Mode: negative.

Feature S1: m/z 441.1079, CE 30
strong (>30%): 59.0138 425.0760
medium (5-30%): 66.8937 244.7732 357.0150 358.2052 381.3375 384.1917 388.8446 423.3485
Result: Best ion formula, uncertain: C20H18ClN6O4-. A better scan would help confirm this. (p = 0.70) The spectrum may be mixed. Retention 3.6 min.
Annotated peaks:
- 59.0138 C2H3O2-
- 425.0760 C19H14ClN6O4- (loss of CH4)
Candidates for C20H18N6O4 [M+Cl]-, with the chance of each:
- CC(=O)OCCN(CCC#N)c1ccc(N=Nc2ccc([N+](=O)[O-])cc2C#N)cc1: 0.29
- something else: 0.71

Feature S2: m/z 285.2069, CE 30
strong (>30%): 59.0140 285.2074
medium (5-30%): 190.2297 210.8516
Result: Ion C16H29O4-, likely [M-H]- of C16H30O4; structure open. (p = 0.71) The spectrum may be mixed. Retention 3.6 min.
Annotated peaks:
- 59.0140 C2H3O2-
- 285.2074 C16H29O4- (precursor)

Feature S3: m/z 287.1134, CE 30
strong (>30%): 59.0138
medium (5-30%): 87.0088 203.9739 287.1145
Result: Best ion formula, uncertain: C13H19O7-. (p = 0.56) The spectrum may be mixed. Retention 3.6 min.
Annotated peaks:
- 59.0138 C2H3O2-
- 87.0088 C3H3O3-
- 287.1145 C13H19O7- (precursor)

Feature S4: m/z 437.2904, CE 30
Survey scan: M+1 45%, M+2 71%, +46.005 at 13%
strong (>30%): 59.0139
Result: Best ion formula, uncertain: C25H41O6-. A better scan would help confirm this. (p = 0.87). Retention 3.6 min.
Annotated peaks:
- 59.0139 C2H3O2-

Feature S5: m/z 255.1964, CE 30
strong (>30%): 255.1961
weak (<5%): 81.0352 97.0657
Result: The ion is C15H27O3-. A better scan would help confirm this. (p = 0.94) The spectrum may be mixed. Retention 3.6 min.
Annotated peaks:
- 81.0352 C5H5O- (loss of C10H22O2)
- 97.0657 C6H9O- (loss of C9H18O2)
- 255.1961 C15H27O3- (precursor)

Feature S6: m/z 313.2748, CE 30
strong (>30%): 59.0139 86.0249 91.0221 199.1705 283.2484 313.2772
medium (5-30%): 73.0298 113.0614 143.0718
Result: Formula: undetermined. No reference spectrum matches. The spectrum may be mixed. Retention 3.6 min.

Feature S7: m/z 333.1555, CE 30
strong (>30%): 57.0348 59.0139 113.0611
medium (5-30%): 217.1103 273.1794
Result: The ion is C15H25O8-. A better scan would help confirm this. (p = 0.90). Retention 3.6 min.
Annotated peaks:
- 57.0348 C3H5O-
- 59.0139 C2H3O2-
- 113.0611 C6H9O2-

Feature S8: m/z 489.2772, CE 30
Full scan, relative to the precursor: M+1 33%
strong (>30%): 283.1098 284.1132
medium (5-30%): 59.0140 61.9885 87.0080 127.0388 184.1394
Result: Ion C28H42O5P-, likely [M-H]- of C28H43O5P; structure open. A better scan would help confirm this. (p = 0.72). Retention 3.6 min.
Annotated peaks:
- 59.0140 C2H3O2-
- 283.1098 C14H20O4P-

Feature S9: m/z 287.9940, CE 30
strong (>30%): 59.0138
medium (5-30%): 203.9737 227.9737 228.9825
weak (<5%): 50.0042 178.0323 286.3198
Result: Neutral losses: C2H4O2 to 227.9737. Candidate ion formulas, none certain: C8H8N3O5P2- (score 0.33, explains 75%); C10H8Cl2N3O3- (score 0.18, explains 75%). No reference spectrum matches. Retention 3.6 min.

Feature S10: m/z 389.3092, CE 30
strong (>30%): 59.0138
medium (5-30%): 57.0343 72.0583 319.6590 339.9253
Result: Best ion formula, uncertain: C21H42NO5-. The selected precursor is its M+1 isotope peak. (p = 0.83) The spectrum may be mixed. Retention 3.6 min.

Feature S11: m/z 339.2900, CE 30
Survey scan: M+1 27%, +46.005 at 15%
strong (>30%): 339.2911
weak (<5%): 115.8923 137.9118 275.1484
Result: Best ion formula, uncertain: C21H39O3-. Retention 3.6 min.

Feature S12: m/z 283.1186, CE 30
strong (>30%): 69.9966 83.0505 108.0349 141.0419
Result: Best ion formula, uncertain: C14H19O6-. A better scan would help confirm this. The spectrum may be mixed. Retention 3.6 min.

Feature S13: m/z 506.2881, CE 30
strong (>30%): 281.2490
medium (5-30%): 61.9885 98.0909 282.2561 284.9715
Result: The ion is C24H45NO8P-. Likely class: Glycerophospholipids. A better scan would help confirm this. (p = 0.97). Retention 3.6 min.
Annotated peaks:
- 281.2490 C18H33O2-

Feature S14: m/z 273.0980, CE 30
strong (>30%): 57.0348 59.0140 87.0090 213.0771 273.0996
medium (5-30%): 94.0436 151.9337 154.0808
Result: Neutral losses: C2H4O2 to 213.0771. Candidate ion formulas, none certain: C12H17O7- (score 0.85, explains 70%). The first would be C12H18O7 as [M-H]-. Assuming C12H17O7-: assigned ions: 213.0771 C10H13O5-, 87.0090 C3H3O3-, 59.0140 C2H3O2-, 57.0348 C3H5O-. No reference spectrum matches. Retention 3.6 min.

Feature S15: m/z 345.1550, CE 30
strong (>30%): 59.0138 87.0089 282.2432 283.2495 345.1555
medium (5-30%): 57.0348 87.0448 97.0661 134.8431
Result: Best ion formula, uncertain: C16H25O8-. (p = 0.80) The spectrum may be mixed. Retention 3.6 min.
Annotated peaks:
- 57.0348 C3H5O-
- 59.0138 C2H3O2-
- 87.0089 C3H3O3-
- 87.0448 C4H7O2-
- 97.0661 C6H9O-
- 345.1555 C16H25O8- (precursor)

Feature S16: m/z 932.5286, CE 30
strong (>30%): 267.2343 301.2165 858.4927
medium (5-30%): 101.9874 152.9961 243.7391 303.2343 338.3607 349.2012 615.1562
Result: Tentatively the lipid PC 40:10;O3 (C48H76NO11P, [M+CH3COO]-). (p = 0.52). Retention 3.6 min.
Annotated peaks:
- 152.9961 C3H6O5P-
- 301.2165 C20H29O2-
- 349.2012 C20H29O5-
- 858.4927 C47H73NO11P- (loss of C3H6O2)

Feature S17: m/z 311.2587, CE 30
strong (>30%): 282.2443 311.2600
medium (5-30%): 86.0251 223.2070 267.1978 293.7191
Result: Best ion formula, uncertain: C19H35O3-. A better scan would help confirm this. Retention 3.6 min.

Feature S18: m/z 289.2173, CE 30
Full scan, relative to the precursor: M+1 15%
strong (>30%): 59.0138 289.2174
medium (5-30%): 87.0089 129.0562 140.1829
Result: The ion is C19H29O2-. A better scan would help confirm this. (p = 0.91). Retention 3.6 min.
Annotated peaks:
- 59.0138 C2H3O2-
- 289.2174 C19H29O2- (precursor)

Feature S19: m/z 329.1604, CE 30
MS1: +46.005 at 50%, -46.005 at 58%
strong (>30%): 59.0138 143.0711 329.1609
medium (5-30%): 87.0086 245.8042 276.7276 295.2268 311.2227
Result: The ion is C16H25O7-. A better scan would help confirm this. (p = 0.93). Retention 3.6 min.
Annotated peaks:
- 59.0138 C2H3O2-
- 87.0086 C3H3O3-
- 143.0711 C7H11O3- (loss of C9H14O4)
- 329.1609 C16H25O7- (precursor)

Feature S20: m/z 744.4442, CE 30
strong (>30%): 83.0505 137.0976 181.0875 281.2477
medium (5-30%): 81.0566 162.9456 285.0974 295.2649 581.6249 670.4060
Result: Best ion formula, uncertain: C38H67NO11P-. (p = 0.79). Retention 3.6 min.
Annotated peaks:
- 83.0505 C5H7O-
- 137.0976 C9H13O-
- 181.0875 C10H13O3-
- 281.2477 C18H33O2-
- 285.0974 C13H17O7-
- 295.2649 C19H35O2-

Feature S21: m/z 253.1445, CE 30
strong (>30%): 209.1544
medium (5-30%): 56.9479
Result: Ion C14H21O4-, likely [M-H]- of C14H22O4; structure open. A better scan would help confirm this. (p = 0.79) The spectrum may be mixed. Retention 3.6 min.
Annotated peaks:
- 209.1544 C13H21O2- (loss of CO2)
Candidates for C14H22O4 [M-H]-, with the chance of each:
- C=C1C(=O)OC(CCCCCCCC)C1C(=O)O: 0.23
- 4-methyl-2-octyl-5-oxo-2H-furan-3-carboxylic acid, CCCCCCCCC1OC(=O)C(C)=C1C(=O)O: 0.04
- something else: 0.73

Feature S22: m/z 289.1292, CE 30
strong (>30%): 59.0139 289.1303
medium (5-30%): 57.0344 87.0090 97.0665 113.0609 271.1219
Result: Best ion formula, uncertain: C13H21O7-. (p = 0.77) The spectrum may be mixed. Retention 3.6 min.
Annotated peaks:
- 57.0344 C3H5O-
- 59.0139 C2H3O2-
- 87.0090 C3H3O3-
- 97.0665 C6H9O- (loss of C7H12O6)
- 113.0609 C6H9O2- (loss of C7H12O5)
- 289.1303 C13H21O7- (precursor)

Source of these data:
Organism or sample type: Caenorhabditis elegans
Mass spectrometer: Thermo Orbitrap ID-X Tribrid
Material: whole worms (day 1 adults)
Method: negative mode lipidomics, C18
Time: day 1 adult
Genotype: wild type
Medium: NGM plates with OP50, 51 mM NaCl
Sample metadata: sample source: C.Elegans tissue
Data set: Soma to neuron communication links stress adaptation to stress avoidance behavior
